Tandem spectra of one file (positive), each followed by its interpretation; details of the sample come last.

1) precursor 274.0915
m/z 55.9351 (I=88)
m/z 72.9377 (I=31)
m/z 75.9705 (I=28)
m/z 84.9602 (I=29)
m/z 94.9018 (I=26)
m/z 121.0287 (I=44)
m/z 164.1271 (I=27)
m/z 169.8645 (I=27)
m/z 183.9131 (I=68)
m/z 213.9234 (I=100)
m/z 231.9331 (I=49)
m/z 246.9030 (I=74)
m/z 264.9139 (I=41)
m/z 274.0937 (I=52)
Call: Likely inorganic or metal-containing ion. The spectrum may be mixed. It comes off at 4.3 min. CE 40.

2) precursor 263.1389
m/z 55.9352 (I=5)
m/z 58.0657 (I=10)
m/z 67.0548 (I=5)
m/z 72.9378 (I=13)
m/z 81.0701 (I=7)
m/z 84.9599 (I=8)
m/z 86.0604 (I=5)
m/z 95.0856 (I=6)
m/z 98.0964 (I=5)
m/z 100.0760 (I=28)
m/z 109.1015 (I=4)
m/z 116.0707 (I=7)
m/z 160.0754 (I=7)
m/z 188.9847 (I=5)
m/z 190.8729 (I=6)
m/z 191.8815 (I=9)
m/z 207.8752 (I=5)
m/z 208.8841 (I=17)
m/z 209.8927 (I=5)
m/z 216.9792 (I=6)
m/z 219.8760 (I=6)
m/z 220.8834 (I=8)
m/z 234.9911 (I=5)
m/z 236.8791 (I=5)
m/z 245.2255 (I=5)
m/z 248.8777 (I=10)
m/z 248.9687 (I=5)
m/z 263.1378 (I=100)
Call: By mass alone: 116.0707 C5H10NO2+, 109.1015 C8H13+, 100.0760 C5H10NO+, 98.0964 C6H12N+, 95.0856 C7H11+, 86.0604 C4H8NO+, 81.0701 C6H9+, 67.0548 C5H7+, 58.0657 C3H8N+. The spectrum may be mixed. It comes off at 4.3 min. CE 40.

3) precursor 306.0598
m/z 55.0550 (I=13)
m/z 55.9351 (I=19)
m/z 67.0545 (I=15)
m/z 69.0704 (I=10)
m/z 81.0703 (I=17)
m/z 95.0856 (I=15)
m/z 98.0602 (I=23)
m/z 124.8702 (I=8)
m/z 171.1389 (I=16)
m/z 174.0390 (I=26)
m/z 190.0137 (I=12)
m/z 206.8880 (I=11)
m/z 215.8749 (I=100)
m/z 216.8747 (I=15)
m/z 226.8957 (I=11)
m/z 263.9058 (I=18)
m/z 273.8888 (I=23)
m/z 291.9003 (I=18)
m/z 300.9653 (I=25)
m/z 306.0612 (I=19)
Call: Ion formula C10H13KN5O4+; adduct and structure open. Another ion of the same compound would help confirm this. The spectrum may be mixed. It comes off at 4.3 min. CE 40.

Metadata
Source: Triticum aestivum
Acquired on: Thermo Q Exactive HF-X Orbitrap
Extract: 80% methanol
Method: positive polarity, C18
Strain: Zhengmai 7698
Material: grain
Sample metadata: sample source: wheat grains; cultivar: ZM7698
Dataset: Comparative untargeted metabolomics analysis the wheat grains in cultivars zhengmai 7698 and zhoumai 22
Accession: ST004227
